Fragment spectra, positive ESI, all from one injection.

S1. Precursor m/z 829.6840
- 826.570/9
- 689.637/9
- 648.630/9 [C42H82NO3+]
- 630.611/11
- 551.506/14
- 404.211/11
- 386.246/9
- 266.283/10 [C18H36N+]
- 185.078/9
- 184.074/100
Call: Ion formula probably C47H94N2O7P+. This scan alone may not settle the call. RT 7.6 min.

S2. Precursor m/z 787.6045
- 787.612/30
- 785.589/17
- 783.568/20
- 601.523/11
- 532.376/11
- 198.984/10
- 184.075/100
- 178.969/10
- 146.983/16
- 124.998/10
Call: Ion formula probably C44H85NO8P+. What was isolated is the M+1 isotope of that ion. RT 11.7 min.

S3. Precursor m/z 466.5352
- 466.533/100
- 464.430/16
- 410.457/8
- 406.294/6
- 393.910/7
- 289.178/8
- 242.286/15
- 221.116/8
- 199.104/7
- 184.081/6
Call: Ion formula probably C32H68N+. RT 9.8 min.

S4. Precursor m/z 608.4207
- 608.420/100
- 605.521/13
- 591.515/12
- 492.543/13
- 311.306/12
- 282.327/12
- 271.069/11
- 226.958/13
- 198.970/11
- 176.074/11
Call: Ion formula probably C38H55N3NaO2+. This ion alone may not settle the call. RT 11.8 min.

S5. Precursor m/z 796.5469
- 796.548/51 [precursor]
- 794.557/17
- 739.480/21
- 738.473/44
- 737.474/96 [C39H71NaO9P+ loss of C3H9N]
- 614.492/23
- 613.478/58
- 184.074/100
- 162.957/21
- 146.983/38
Call: Ion formula probably C42H80NNaO9P+. Class: Glycerophospholipids. RT 9.0 min.

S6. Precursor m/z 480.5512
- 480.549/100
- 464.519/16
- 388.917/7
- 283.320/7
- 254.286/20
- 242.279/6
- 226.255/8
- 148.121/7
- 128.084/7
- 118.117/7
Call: Ion formula probably C33H70N+. This scan alone may not settle the call. RT 12.2 min.

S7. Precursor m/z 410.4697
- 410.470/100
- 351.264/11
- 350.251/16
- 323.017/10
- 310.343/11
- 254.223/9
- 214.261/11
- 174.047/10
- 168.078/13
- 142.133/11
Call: Ion formula probably C28H60N+. This scan alone may not settle the call. RT 11.1 min.

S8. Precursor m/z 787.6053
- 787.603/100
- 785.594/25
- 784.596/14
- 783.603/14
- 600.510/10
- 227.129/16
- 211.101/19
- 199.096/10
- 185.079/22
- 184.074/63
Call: Ion formula probably C44H85NO8P+. What was isolated is the M+1 isotope of that ion. RT 11.9 min.

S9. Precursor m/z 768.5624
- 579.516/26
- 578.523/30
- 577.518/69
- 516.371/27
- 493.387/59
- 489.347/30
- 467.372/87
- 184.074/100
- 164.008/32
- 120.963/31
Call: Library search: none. No confident formula. RT 10.6 min.

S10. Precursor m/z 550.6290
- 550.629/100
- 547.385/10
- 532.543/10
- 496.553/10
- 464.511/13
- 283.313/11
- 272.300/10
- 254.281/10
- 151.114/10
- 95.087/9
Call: Ion formula probably C38H80N+. RT 11.4 min.

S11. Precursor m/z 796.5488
- 738.476/19
- 737.489/33
- 618.507/17 [C38H68NO5+]
- 614.490/15
- 613.482/37
- 536.443/16
- 535.440/34
- 495.401/17 [C30H55O5+]
- 184.074/100
- 146.979/34
Call: Ion formula probably C44H79NO9P+. RT 8.5 min.

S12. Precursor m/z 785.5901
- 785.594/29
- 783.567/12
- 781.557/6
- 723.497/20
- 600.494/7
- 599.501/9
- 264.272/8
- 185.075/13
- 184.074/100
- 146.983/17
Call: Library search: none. No confident formula. RT 10.7 min.

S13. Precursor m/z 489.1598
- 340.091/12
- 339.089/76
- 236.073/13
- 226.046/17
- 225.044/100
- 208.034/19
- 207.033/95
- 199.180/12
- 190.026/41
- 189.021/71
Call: Reads as siloxane background ion. RT 4.4 min.

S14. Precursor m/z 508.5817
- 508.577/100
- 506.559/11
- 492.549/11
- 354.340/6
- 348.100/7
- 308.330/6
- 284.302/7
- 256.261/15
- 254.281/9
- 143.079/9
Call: Ion formula probably C35H74N+. This scan alone may not settle the call. RT 10.8 min.

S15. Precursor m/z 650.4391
- 647.330/13
- 304.826/11
- 299.257/9 [C18H35O3+]
- 264.269/11 [C18H34N+]
- 211.201/9
- 184.074/100
- 177.051/11
- 157.028/10
- 153.078/11
- 95.087/9
Call: Tentatively the lipid PC 25:1;O (C33H64NO9P, [M+H]+). RT 7.8 min.

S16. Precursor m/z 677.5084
- 677.508/100 [precursor]
- 675.516/15
- 674.656/8
- 659.497/12 [C37H68N2NaO6+ loss of H2O]
- 591.478/9
- 590.471/12
- 536.507/23
- 435.291/12
- 147.114/10
- 118.088/8
Call: Ion formula probably C37H70N2NaO7+. This ion alone may not settle the call. RT 11.4 min.

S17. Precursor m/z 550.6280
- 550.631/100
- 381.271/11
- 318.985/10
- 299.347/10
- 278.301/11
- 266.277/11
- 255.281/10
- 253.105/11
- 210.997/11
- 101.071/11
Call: Ion formula probably C38H80N+. RT 10.7 min.

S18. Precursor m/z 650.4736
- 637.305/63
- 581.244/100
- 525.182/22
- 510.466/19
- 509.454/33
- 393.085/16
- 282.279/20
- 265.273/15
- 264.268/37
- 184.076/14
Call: Ion formula probably C34H69NO8P+. Some main peaks are unassigned, so the spectrum may be mixed. RT 8.6 min.

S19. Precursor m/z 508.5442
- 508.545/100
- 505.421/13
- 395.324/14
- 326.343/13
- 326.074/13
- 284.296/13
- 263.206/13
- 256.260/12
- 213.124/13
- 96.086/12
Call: Ion formula probably C34H70NO+. This scan alone may not settle the call. Some main peaks are unassigned, so the spectrum may be mixed. RT 8.7 min.

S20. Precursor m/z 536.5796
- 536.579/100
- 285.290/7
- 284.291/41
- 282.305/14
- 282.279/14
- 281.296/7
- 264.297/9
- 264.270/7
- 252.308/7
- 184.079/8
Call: Ion formula probably C36H74NO+. This scan alone may not settle the call. RT 10.2 min.

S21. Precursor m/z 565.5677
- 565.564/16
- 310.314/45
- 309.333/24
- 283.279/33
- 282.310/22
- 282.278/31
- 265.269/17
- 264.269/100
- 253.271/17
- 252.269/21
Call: Ion formula probably C36H73N2O2+. This scan alone may not settle the call. Some main peaks are unassigned, so the spectrum may be mixed. RT 11.1 min.

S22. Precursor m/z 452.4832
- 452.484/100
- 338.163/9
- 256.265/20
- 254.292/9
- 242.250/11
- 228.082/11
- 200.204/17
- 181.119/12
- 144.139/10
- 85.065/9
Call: Ion formula probably C30H62NO+. This scan alone may not settle the call. RT 10.9 min.

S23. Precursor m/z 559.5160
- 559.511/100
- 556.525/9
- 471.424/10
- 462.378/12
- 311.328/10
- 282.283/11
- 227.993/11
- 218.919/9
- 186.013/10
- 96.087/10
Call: Ion formula probably C34H68N2NaO2+. This ion alone may not settle the call. RT 11.1 min.

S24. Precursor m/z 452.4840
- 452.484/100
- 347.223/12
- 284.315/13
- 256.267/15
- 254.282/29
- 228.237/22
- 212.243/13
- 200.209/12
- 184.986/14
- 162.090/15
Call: Ion formula probably C30H62NO+. This scan alone may not settle the call. RT 10.9 min.

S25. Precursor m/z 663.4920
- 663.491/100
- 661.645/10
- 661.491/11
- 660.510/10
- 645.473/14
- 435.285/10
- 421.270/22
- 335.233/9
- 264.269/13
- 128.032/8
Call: Ion formula probably C36H68N2NaO7+. RT 11.0 min.

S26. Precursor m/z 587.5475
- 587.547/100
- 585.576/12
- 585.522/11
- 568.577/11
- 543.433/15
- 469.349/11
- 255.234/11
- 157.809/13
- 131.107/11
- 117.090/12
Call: Composition C36H72N2NaO2+; not identified further. This ion alone may not settle the call. RT 11.0 min.

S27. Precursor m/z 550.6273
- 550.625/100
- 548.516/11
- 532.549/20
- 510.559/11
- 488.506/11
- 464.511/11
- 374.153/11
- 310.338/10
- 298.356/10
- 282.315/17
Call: Ion formula probably C38H80N+. RT 11.1 min.

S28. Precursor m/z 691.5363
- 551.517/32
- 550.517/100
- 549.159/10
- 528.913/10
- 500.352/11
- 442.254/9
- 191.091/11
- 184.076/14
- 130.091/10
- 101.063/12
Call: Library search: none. Ranked ion formulas (unconfirmed): C37H76N2O7P+ (70% of fragment height). Neutral losses: C2H8NO4P to 550.517. RT 7.3 min.

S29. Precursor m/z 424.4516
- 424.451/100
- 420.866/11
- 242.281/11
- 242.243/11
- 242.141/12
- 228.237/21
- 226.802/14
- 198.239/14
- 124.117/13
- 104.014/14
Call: Ion formula probably C28H58NO+. Some main peaks are unassigned, so the spectrum may be mixed. RT 12.5 min.

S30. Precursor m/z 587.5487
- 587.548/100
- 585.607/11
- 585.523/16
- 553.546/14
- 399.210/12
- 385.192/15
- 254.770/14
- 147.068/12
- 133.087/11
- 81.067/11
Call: Composition C36H72N2NaO2+; not identified further. This ion alone may not settle the call. RT 11.5 min.

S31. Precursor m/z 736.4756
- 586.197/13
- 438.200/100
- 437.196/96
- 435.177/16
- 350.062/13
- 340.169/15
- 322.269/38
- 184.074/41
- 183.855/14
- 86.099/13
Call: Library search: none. No confident formula. RT 6.5 min.

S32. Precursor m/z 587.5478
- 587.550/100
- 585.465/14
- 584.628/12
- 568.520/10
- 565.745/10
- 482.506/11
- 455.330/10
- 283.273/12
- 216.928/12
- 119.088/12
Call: Composition C36H72N2NaO2+; not identified further. This ion alone may not settle the call. RT 11.0 min.

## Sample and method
Source given for the study: Homo sapiens
Mass spectrometer: maXis
Preparation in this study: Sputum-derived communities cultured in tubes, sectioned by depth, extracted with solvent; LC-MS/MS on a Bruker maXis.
Material: sputum culture section
Treatment: tobramycin
Data set: 3D WinCF Tubes
Tags: cystic fibrosis
